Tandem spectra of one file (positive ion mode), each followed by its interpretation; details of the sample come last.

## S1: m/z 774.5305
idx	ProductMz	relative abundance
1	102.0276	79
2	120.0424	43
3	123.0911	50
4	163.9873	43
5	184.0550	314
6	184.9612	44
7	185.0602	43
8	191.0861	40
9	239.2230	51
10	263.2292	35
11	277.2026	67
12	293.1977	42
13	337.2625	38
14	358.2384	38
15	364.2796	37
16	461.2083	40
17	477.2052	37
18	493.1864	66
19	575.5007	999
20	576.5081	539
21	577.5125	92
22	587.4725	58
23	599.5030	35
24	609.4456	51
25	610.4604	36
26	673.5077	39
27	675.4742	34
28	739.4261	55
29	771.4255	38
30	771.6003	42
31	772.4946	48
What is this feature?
Tentative composition C41H77NO10P+. Eluted at 389 s.

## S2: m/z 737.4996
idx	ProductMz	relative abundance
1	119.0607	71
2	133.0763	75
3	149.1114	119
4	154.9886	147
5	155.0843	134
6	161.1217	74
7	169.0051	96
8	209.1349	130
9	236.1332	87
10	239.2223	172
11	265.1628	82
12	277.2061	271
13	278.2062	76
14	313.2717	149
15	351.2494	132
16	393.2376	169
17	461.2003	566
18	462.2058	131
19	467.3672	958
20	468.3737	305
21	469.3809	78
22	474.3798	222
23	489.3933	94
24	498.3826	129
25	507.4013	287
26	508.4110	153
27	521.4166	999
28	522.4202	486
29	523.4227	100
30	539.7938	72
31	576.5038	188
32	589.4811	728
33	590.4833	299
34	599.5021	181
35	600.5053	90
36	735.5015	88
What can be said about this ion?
Small ions: 133.0763 C8H9N2+, 119.0607 C7H7N2+. Eluted at 390 s.

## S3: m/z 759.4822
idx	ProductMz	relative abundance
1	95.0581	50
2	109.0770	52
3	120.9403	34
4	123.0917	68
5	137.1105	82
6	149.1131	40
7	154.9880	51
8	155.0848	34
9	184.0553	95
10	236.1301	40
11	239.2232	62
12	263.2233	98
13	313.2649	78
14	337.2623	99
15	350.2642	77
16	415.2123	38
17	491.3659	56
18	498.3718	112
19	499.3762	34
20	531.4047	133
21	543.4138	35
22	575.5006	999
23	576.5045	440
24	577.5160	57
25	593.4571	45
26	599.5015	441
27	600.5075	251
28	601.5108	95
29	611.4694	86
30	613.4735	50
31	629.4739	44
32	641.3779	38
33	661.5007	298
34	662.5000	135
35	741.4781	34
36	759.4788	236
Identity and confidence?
Precursor loses H3PO4 to 661.5007. Small ions: 123.0917 C7H11N2+. Eluted at 390 s.

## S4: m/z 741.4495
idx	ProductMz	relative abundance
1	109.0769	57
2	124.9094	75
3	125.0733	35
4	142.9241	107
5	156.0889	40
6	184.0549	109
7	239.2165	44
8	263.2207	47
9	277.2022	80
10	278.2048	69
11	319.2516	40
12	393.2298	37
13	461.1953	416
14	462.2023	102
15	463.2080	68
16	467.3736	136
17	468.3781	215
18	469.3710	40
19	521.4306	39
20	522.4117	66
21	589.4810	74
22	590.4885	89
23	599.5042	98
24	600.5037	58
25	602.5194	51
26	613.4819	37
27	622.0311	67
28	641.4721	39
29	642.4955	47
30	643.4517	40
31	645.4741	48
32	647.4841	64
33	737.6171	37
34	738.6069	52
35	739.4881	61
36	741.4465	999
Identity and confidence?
Small ions: 109.0769 C6H9N2+. Eluted at 394 s.

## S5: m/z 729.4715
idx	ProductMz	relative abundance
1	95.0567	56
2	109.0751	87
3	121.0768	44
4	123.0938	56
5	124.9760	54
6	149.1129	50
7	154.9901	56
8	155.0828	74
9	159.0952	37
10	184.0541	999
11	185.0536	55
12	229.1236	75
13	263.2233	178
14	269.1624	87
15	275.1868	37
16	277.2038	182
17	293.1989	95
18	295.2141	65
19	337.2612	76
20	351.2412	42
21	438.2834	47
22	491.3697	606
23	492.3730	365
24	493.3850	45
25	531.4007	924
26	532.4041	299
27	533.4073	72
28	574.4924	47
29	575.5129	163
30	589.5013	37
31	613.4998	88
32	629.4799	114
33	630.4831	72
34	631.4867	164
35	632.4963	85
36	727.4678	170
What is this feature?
Tentative composition C39H70O10P+. Another ion of the same compound would help confirm this. Eluted at 396 s.

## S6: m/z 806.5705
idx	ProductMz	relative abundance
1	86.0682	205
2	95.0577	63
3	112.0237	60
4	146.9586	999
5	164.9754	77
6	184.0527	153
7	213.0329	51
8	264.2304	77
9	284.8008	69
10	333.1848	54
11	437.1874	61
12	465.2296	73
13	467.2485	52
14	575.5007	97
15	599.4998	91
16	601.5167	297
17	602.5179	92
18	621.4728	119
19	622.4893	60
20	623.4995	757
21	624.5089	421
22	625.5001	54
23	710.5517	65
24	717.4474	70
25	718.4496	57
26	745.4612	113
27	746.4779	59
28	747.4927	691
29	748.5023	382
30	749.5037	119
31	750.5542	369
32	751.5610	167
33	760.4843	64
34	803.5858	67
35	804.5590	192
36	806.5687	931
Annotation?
Precursor loses C3H9N to 747.4927. Tentative composition C46H81NO8P+. Eluted at 426 s.

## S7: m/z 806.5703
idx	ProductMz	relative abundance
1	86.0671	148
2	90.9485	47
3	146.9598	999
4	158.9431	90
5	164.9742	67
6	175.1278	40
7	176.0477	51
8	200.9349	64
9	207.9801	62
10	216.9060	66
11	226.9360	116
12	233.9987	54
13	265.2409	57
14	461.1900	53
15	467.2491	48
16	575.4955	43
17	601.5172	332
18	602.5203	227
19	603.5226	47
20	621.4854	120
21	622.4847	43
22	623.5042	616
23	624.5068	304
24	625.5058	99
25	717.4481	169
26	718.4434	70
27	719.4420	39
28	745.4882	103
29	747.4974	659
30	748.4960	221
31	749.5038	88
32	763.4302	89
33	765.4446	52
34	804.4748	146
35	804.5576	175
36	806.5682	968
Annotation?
Precursor loses C3H9N to 747.4974. Tentative composition C46H81NO8P+. Eluted at 552 s.

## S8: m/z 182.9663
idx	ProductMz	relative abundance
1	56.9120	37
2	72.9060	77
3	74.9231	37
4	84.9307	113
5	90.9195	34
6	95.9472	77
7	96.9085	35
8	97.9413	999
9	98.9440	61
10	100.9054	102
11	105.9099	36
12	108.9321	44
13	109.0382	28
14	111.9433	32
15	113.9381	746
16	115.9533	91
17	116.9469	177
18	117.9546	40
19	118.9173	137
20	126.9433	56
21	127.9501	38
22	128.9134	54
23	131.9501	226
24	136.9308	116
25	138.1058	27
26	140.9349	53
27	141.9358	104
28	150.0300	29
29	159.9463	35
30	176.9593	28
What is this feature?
Reads as inorganic or metal-containing ion. Eluted at 588 s.

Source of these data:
Study organism: Several mushrooms species
Instrument: impact HD
Sample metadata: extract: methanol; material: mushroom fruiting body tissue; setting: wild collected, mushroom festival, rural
Dataset: Mount Pisgah Mushrooms 2019 Samples
Keywords: Mushrooms, Mount Pisgah
